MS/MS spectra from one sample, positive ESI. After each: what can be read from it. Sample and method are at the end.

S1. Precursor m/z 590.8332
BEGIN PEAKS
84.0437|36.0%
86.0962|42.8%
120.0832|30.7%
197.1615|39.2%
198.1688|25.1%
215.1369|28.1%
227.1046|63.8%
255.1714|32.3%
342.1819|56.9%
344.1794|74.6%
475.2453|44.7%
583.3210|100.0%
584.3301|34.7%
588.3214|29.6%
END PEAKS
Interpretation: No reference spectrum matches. No formula scored well. Fragments with one fitting formula: 86.0962 C5H12N+. Often a marker: 86.0962 (leucine or isoleucine immonium); isomers are possible. Observed at 182 s.

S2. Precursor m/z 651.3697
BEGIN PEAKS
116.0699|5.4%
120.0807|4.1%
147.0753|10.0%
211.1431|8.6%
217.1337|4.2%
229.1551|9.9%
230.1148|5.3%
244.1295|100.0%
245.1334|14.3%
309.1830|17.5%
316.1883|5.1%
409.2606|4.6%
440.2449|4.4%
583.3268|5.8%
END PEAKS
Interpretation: C31H51N6O9+; most likely C31H50N6O9 as [M+H]+. No structure assigned. (p = 0.84). Observed at 184 s.
Ranked candidates for C31H50N6O9 [M+H]+: CCCCCC=CC(=O)NC(CO)C(=O)N1CCCC1C(=O)NC(C(=O)N1CCCC1C(=O)NC(CCC(N)=O)C(=O)O)C(C)C (in silico): 0.14 | not listed: 0.86
Fragment ions: m/z 116.0699 C5H10NO2+ | m/z 211.1431 C11H19N2O2+ | m/z 217.1337 C13H17N2O+ | m/z 229.1551 C11H21N2O3+ | m/z 244.1295 C10H18N3O4+ | m/z 440.2449 C26H34NO5+ | m/z 583.3268 C30H43N6O6+ loss of CH8O3

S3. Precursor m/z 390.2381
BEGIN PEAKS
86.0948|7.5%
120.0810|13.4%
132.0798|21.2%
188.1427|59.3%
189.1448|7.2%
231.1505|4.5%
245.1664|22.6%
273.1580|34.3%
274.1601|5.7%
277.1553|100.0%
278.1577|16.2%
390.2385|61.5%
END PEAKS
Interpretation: Ion formula probably C21H32N3O4+. (p = 0.78). Observed at 184 s.
Fragment ions: m/z 132.0798 C9H10N+ | m/z 188.1427 C13H18N+ | m/z 231.1505 C14H19N2O+ loss of C7H13NO3 | m/z 245.1664 C15H21N2O+ loss of C6H11NO3 | m/z 273.1580 C16H21N2O2+ loss of C5H11NO2 | m/z 277.1553 C15H21N2O3+ loss of C6H11NO | m/z 390.2385 C21H32N3O4+ (precursor)

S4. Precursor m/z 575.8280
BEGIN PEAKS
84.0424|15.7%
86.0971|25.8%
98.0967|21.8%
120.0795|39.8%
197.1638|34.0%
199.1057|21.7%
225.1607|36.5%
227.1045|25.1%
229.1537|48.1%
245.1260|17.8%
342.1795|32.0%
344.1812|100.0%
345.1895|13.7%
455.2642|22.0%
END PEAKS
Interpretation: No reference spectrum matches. No formula scored well. Fragments with one fitting formula: 98.0967 C6H12N+, 86.0971 C5H12N+. Often a marker: 86.0971 (leucine or isoleucine immonium); isomers are possible. Observed at 185 s.

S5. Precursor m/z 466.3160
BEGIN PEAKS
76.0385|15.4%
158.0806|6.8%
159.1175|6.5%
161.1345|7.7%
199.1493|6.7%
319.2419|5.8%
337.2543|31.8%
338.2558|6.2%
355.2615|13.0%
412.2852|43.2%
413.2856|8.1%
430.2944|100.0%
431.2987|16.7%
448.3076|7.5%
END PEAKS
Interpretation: Tentatively glycohyocholic acid, CC(CCC(=O)NCC(=O)O)C1CCC2C3C(O)C(O)C4CC(O)CCC4(C)C3CCC12C (C26H43NO6, [M+H]+). (p = 0.66). Observed at 186 s.
Ranked candidates for C26H43NO6 [M+H]+: glycohyocholic acid, CC(CCC(=O)NCC(=O)O)C1CCC2C3C(O)C(O)C4CC(O)CCC4(C)C3CCC12C: 0.66 | not listed: 0.34
Fragment ions: m/z 76.0385 C2H6NO2+ | m/z 158.0806 C7H12NO3+ | m/z 159.1175 C12H15+ | m/z 199.1493 C15H19+ | m/z 319.2419 C24H31+ loss of C2H13NO6 | m/z 337.2543 C24H33O+ loss of C2H11NO5 | m/z 355.2615 C24H35O2+ loss of C2H9NO4 | m/z 412.2852 C26H38NO3+ loss of 3 H2O | m/z 430.2944 C26H40NO4+ loss of 2 H2O | m/z 448.3076 C26H42NO5+ loss of H2O

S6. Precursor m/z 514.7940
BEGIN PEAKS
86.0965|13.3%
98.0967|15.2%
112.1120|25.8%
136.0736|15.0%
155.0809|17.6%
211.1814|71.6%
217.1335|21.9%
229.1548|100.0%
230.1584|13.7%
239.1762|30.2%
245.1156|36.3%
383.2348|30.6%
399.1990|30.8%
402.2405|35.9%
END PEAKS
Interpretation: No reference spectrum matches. No formula scored well. Fragments with one fitting formula: 112.1120 C7H14N+, 98.0967 C6H12N+, 86.0965 C5H12N+. Observed at 186 s.

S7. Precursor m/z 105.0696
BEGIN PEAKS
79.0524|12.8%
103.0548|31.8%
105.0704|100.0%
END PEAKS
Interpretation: Ion formula C8H9+; adduct and structure open. Observed at 188 s.

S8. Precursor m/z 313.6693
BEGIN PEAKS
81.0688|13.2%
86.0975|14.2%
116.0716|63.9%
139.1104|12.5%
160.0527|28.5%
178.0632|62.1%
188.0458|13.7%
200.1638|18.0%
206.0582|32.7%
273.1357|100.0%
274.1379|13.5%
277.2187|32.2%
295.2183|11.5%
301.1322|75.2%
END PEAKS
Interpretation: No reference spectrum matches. No formula scored well. Fragments with one fitting formula: 86.0975 C5H12N+. Observed at 189 s.

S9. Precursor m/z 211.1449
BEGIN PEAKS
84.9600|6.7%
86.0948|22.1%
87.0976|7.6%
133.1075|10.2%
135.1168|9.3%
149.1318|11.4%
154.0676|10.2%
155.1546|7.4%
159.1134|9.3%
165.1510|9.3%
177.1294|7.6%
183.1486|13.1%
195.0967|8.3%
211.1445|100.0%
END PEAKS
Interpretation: Ion formula C11H19N2O2+; adduct and structure open. This scan alone may not settle the call. Observed at 189 s.

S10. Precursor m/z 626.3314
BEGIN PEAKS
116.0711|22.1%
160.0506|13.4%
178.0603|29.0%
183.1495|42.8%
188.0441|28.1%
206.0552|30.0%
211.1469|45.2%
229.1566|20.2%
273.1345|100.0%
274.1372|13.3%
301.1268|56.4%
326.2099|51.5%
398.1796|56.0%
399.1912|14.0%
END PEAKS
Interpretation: C31H44N7O7+; most likely C31H43N7O7 as [M+H]+. No structure assigned. (p = 0.82). Observed at 190 s.
Fragment ions: m/z 116.0711 C5H10NO2+ | m/z 160.0506 C8H6N3O+ | m/z 178.0603 C8H8N3O2+ | m/z 183.1495 C10H19N2O+ | m/z 206.0552 C9H8N3O3+ | m/z 211.1469 C16H19+ | m/z 229.1566 C14H19N3+• | m/z 399.1912 C22H27N2O5+

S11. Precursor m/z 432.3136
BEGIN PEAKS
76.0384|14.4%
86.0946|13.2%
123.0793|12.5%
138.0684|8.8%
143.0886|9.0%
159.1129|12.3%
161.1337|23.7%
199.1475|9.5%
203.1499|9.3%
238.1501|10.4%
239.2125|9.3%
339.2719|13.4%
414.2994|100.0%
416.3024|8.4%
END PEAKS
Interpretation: Ion formula probably C26H42NO4+. (p = 0.59). Observed at 194 s.
Fragment ions: m/z 76.0384 C2H6NO2+ | m/z 123.0793 C8H11O+ | m/z 161.1337 C12H17+ | m/z 199.1475 C15H19+ | m/z 414.2994 C26H40NO3+ loss of H2O

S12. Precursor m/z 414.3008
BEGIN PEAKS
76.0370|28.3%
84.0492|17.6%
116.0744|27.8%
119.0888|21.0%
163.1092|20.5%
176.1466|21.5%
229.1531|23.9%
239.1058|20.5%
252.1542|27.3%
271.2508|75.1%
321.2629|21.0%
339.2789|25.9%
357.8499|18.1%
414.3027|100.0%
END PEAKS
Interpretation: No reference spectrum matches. No formula scored well. Observed at 195 s.

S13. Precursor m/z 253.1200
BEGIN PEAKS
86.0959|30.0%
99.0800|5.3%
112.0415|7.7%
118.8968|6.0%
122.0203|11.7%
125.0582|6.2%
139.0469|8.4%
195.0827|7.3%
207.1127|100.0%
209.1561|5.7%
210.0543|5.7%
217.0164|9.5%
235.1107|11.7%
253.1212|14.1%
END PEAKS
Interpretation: C12H17N2O4+; most likely C12H16N2O4 as [M+H]+. No structure assigned. This scan alone may not settle the call. (p = 0.77). Observed at 197 s.
Fragment ions: m/z 86.0959 C5H12N+ loss of C7H5NO4 | m/z 99.0800 C6H11O+ loss of C6H6N2O3 | m/z 207.1127 C11H15N2O2+ loss of CH2O2 | m/z 253.1212 C12H17N2O4+ (precursor)

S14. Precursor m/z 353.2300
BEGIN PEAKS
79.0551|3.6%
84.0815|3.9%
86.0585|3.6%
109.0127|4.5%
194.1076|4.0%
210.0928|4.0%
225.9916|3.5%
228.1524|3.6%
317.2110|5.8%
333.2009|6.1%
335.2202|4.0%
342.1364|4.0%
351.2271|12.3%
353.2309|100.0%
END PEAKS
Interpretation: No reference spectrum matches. No formula scored well. Losses from the precursor: H2O to 335.2202. Fragments with one fitting formula: 84.0815 C5H10N+, 79.0551 C6H7+. Often a marker: 84.0815 (lysine or pipecolate immonium); isomers are possible. Observed at 199 s.

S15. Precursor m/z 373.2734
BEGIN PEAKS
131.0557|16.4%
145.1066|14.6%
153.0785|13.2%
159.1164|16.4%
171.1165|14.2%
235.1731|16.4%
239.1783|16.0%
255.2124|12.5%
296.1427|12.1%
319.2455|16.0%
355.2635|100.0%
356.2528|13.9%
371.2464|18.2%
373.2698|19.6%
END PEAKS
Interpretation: Ion formula probably C24H37O3+. (p = 0.89). Observed at 210 s.
Fragment ions: m/z 159.1164 C12H15+ | m/z 171.1165 C13H15+ | m/z 239.1783 C18H23+ loss of C6H14O3 | m/z 255.2124 C19H27+ loss of C5H10O3 | m/z 355.2635 C24H35O2+ loss of H2O | m/z 373.2698 C24H37O3+ (precursor)

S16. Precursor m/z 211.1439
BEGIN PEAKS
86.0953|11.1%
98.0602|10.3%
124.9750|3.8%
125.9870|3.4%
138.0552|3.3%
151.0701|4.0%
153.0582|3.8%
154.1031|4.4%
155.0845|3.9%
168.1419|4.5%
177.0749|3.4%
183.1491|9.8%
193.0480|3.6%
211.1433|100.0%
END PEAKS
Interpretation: Ion formula C11H19N2O2+; adduct and structure open. Observed at 210 s.

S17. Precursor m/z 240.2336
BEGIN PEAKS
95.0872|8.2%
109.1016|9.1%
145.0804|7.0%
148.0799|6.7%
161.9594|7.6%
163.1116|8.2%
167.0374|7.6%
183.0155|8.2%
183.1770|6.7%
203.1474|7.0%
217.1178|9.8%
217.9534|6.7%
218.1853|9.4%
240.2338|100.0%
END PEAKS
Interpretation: Ion formula probably C15H30NO+. This scan alone may not settle the call. Observed at 212 s.

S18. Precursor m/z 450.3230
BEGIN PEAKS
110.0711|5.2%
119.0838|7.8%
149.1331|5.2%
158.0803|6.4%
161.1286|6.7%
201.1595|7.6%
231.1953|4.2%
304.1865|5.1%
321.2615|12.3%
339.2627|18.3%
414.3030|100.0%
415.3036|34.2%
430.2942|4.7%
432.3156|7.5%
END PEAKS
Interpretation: C26H44NO5+; most likely C26H43NO5 as [M+H]+. No structure assigned. Likely class: Steroids and steroid derivatives. This scan alone may not settle the call. (p = 0.83). Observed at 216 s.
Ranked candidates for C26H43NO5 [M+H]+: glycodeoxycholic acid, CC(CCC(=O)NCC(=O)O)C1CCC2C3CCC4CC(O)CCC4(C)C3CC(O)C12C: 0.23 | Glycohyodeoxycholic acid, CC(CCC(=O)NCC(=O)O)C1CCC2C3CC(O)C4CC(O)CCC4(C)C3CCC12C: 0.03 | not listed: 0.74
Fragment ions: m/z 149.1331 C11H17+ | m/z 158.0803 C7H12NO3+ | m/z 231.1953 C13H27O3+ | m/z 321.2615 C17H37O5+ loss of C9H7N | m/z 414.3030 C26H40NO3+ loss of 2 H2O

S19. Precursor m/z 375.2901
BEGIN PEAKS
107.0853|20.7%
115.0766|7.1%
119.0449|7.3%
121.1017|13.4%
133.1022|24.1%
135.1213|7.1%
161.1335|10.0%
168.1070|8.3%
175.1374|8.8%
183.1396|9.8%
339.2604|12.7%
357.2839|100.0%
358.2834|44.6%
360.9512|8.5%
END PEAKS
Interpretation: Ion formula C24H39O3+; adduct and structure open. Observed at 220 s.

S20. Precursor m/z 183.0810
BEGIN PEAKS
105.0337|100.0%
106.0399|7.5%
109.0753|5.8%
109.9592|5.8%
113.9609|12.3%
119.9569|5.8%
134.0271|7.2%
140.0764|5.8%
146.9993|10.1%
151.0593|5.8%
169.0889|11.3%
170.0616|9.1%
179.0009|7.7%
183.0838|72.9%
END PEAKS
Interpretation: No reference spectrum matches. Candidate ion formulas, none certain: C13H11O+ 0.13. Losses from the precursor: C6H6 to 105.0337. Observed at 229 s.

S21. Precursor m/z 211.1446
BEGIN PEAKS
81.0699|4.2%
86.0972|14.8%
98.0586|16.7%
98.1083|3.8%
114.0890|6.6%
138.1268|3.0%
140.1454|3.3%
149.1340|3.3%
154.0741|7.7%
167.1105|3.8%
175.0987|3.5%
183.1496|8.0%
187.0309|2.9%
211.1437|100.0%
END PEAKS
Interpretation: Ion formula C11H19N2O2+; adduct and structure open. Observed at 232 s.

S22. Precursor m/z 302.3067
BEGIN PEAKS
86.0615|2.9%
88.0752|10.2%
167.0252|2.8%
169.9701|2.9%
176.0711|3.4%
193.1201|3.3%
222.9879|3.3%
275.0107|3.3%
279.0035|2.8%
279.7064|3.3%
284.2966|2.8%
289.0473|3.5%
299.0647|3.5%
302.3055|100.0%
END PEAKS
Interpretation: Ion formula probably C18H40NO2+. Observed at 234 s.

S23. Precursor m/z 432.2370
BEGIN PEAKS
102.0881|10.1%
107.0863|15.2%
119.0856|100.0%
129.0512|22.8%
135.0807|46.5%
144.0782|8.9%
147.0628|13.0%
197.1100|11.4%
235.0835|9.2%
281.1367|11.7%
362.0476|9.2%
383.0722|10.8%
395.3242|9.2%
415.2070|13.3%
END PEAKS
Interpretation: Ion formula C24H34NO6+; adduct and structure open. This scan alone may not settle the call. (p = 0.95). Observed at 239 s.
Fragment ions: m/z 107.0863 C8H11+ | m/z 119.0856 C9H11+ | m/z 135.0807 C9H11O+ | m/z 281.1367 C15H21O5+ loss of C9H13NO

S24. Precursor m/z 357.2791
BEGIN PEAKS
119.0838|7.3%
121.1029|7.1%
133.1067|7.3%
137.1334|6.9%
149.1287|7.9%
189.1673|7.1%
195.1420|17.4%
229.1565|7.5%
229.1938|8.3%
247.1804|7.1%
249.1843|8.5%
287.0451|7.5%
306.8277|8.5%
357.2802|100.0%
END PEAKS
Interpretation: Ion formula probably C24H37O2+. Observed at 248 s.

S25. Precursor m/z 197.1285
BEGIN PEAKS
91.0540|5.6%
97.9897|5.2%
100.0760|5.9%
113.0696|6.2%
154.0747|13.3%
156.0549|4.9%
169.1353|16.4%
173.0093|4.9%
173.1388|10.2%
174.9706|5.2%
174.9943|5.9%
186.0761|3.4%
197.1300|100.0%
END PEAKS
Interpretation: C10H17N2O2+; most likely C10H16N2O2 as [M+H]+. No structure assigned. Observed at 256 s.

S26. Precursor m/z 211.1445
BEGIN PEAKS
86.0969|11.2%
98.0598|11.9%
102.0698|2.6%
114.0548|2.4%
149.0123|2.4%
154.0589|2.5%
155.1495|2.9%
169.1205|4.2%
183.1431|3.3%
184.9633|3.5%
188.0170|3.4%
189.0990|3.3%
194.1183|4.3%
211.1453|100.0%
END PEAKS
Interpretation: C11H19N2O2+; most likely C11H18N2O2 as [M+H]+. No structure assigned. Observed at 263 s.

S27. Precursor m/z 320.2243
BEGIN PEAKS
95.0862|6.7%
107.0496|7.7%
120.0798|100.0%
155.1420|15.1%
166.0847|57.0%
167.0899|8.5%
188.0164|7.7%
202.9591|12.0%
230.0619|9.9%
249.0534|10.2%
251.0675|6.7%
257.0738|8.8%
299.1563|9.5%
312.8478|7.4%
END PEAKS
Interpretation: Tentatively Phe-C10:0, CCCCCCCCCC(=O)NC(Cc1ccccc1)C(=O)O or a related isomer (C19H29NO3, [M+H]+). This scan alone may not settle the call. (p = 0.70). Observed at 270 s.
Ranked candidates for C19H29NO3 [M+H]+: Phe-C10:0, CCCCCCCCCC(=O)NC(Cc1ccccc1)C(=O)O: 0.38 | 2-(3,7-dimethyloctanoylamino)-3-phenylpropanoic acid, CC(C)CCCC(C)CC(=O)NC(Cc1ccccc1)C(=O)O: 0.11 | not listed: 0.51
Fragment ions: m/z 95.0862 C7H11+ | m/z 107.0496 C7H7O+ | m/z 155.1420 C10H19O+ loss of C9H11NO2

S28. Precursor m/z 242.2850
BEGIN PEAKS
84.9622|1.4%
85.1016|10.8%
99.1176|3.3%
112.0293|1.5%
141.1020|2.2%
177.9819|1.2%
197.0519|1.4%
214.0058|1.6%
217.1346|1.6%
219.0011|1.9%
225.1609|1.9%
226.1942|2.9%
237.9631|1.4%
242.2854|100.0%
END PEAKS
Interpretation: Ion formula C16H36N+; adduct and structure open. Observed at 274 s.

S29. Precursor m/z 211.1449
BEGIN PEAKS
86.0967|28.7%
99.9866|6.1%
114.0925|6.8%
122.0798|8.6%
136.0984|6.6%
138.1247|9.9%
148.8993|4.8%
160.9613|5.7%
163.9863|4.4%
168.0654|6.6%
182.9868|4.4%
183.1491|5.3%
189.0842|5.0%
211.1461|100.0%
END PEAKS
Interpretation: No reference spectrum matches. No formula scored well. Losses from the precursor: CO to 183.1491. Fragments with one fitting formula: 114.0925 C6H12NO+, 86.0967 C5H12N+. Often a marker: 86.0967 (leucine or isoleucine immonium); isomers are possible. Observed at 307 s.

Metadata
Study organism: Homo sapiens
Instrument: maXis
Preparation in this study: Culture supernatant cleaned by Oasis HLB SPE (wash 5% methanol, elute 100% methanol); reverse phase C18 LC-MS, positive ESI, maXis Impact HD.
Extract: SPE, 100% methanol elution
Setting: anaerobic
Medium: brain heart infusion broth
Strain: Fusobacterium nucleatum CTI-05
Method: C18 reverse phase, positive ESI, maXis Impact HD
Material: culture supernatant
Study: HMP cultures full set
Repository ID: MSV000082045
